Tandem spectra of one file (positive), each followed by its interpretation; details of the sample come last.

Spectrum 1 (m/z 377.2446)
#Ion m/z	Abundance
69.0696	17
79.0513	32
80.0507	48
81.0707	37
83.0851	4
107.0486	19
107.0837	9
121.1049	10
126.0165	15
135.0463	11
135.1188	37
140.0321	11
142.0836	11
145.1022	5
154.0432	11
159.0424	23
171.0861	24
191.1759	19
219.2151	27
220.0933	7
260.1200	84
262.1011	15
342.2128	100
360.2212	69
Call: Neutral losses: NH3 to 360.2212. By mass alone: 145.1022 C11H13+, 81.0707 C6H9+, 80.0507 C5H6N+, 69.0696 C5H9+. Formula: undetermined. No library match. Observed at 7.7 min.

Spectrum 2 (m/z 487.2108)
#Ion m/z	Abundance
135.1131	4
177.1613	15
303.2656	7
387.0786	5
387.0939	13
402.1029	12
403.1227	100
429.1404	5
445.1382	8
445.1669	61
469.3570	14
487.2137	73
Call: Neutral losses: C3H6 to 445.1669. Ranked ion formulas (unconfirmed): C21H36NaO11+ 0.19. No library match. Observed at 7.7 min.

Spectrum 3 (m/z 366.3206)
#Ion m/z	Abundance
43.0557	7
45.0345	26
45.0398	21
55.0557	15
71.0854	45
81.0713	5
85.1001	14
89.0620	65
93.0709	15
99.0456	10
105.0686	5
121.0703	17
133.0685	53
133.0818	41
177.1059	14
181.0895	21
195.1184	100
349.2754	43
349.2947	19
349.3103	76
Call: Best ion formula, uncertain: C19H44NO5+. Some main peaks are unassigned, so the spectrum may be mixed. Observed at 7.7 min.

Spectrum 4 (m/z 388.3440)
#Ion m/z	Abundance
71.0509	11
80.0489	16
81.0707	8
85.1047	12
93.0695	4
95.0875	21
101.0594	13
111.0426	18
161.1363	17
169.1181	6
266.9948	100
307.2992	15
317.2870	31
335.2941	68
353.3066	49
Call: Neutral losses: H2O + NH3 to 353.3066. By mass alone: 81.0707 C6H9+. Formula: undetermined. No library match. Observed at 7.8 min.

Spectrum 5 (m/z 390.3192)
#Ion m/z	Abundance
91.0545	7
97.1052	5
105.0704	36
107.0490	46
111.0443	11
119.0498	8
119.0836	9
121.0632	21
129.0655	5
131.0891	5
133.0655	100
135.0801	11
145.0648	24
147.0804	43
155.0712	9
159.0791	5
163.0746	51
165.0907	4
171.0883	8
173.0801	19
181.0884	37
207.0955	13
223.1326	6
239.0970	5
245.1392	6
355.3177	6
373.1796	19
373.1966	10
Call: By mass alone: 105.0704 C8H9+, 91.0545 C7H7+. Ranked ion formulas (unconfirmed): C21H44NO5+ 0.41. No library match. Observed at 7.8 min.

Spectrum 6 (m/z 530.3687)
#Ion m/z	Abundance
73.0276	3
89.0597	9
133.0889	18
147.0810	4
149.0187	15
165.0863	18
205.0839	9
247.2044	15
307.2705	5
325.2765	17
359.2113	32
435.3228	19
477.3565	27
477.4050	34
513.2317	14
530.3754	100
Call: By mass alone: 89.0597 C4H9O2+, 73.0276 C3H5O2+. Formula: undetermined. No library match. Observed at 7.8 min.

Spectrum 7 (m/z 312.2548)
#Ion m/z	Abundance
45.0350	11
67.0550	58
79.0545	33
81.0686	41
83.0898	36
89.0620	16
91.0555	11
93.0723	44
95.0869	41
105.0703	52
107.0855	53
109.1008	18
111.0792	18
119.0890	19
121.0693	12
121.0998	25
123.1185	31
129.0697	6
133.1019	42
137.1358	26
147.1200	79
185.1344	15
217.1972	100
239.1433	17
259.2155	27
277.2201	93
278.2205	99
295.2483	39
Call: Best ion formula, uncertain: C18H34NO3+. Observed at 7.8 min.

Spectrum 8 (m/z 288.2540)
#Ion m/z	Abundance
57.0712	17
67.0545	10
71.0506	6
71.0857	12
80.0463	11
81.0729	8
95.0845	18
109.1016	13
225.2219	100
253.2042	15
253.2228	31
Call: Best ion formula, uncertain: C16H34NO3+. Observed at 7.9 min.
Annotated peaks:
- 225.2219: C15H29O+ loss of CH5NO2
- 109.1016: C8H13+ loss of C8H21NO3
- 95.0845: C7H11+ loss of C9H23NO3
- 71.0857: C5H11+
- 71.0506: C4H7O+
- 67.0545: C5H7+
- 57.0712: C4H9+

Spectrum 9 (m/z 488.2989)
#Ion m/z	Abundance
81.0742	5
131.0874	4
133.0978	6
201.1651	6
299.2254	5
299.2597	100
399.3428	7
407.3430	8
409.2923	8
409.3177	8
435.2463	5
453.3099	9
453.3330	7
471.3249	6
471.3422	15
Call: Tentatively the lipid LPG 15:0 (C21H43O9P, [M+NH4]+). Observed at 7.9 min.
Annotated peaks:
- 299.2597: C18H35O3+ loss of C3H12NO6P
- 201.1651: C15H21+

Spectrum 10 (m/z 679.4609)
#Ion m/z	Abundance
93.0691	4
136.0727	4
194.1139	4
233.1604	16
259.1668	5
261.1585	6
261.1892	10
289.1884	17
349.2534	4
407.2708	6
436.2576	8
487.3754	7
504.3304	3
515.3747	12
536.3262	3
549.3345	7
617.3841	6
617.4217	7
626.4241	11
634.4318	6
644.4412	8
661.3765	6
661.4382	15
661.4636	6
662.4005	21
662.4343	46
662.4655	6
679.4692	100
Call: Neutral losses: NH3 to 662.4343. Formula: undetermined. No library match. Observed at 7.9 min.

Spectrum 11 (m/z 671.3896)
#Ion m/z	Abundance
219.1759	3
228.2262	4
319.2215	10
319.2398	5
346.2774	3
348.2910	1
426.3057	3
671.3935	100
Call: Ion formula C40H56NaO7+; adduct and structure open. This ion alone may not settle the call. Observed at 8.0 min.

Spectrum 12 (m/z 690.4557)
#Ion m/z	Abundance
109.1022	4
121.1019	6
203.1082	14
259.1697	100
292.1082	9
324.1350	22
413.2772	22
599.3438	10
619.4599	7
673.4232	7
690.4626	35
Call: By mass alone: 121.1019 C9H13+. Ranked ion formulas (unconfirmed): C39H64NO9+ 0.18. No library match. Observed at 8.0 min.

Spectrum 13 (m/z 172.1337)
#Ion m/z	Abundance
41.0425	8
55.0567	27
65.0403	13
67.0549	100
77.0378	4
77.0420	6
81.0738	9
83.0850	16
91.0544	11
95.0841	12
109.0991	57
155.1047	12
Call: Ion formula C9H18NO2+; adduct and structure open. This scan alone may not settle the call. Observed at 8.0 min.
Annotated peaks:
- 91.0544: C7H7+ loss of C2H11NO2
- 83.0850: C6H11+ loss of C3H7NO2
- 77.0378: C6H5+ loss of C3H13NO2
- 67.0549: C5H7+ loss of C4H11NO2

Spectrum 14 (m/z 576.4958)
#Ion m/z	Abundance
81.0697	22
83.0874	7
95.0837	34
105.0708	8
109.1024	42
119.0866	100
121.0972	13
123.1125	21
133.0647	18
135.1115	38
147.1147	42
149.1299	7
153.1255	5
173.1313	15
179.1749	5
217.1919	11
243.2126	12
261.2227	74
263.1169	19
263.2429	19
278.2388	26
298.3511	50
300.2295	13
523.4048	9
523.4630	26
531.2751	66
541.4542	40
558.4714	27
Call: By mass alone: 119.0866 C9H11+, 109.1024 C8H13+, 105.0708 C8H9+, 81.0697 C6H9+. Formula: undetermined. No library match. Observed at 8.1 min.

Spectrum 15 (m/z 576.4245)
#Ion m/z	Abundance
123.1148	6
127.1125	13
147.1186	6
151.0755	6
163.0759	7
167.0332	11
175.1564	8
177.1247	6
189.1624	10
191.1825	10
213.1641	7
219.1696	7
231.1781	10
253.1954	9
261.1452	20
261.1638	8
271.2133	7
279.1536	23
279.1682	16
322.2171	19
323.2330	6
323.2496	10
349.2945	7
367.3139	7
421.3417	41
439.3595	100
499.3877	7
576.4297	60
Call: Best ion formula, uncertain: C34H58NO6+. Observed at 8.1 min.
Annotated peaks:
- 576.4297: precursor
- 439.3595: C30H47O2+ loss of C4H11NO4
- 349.2945: C19H41O5+
- 322.2171: C19H30O4+•
- 261.1638: C20H21+
- 253.1954: C19H25+
- 213.1641: C16H21+
- 167.0332: C8H7O4+
- 163.0759: C10H11O2+
- 151.0755: C9H11O2+
- 127.1125: C8H15O+

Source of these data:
Source given for the study: unidentified soil organisms
Instrument: TripleTOF 5600
Sample metadata: method: positive mode, TripleTOF 5600; material: soil
Data set: Nitrogen deposition soil samples
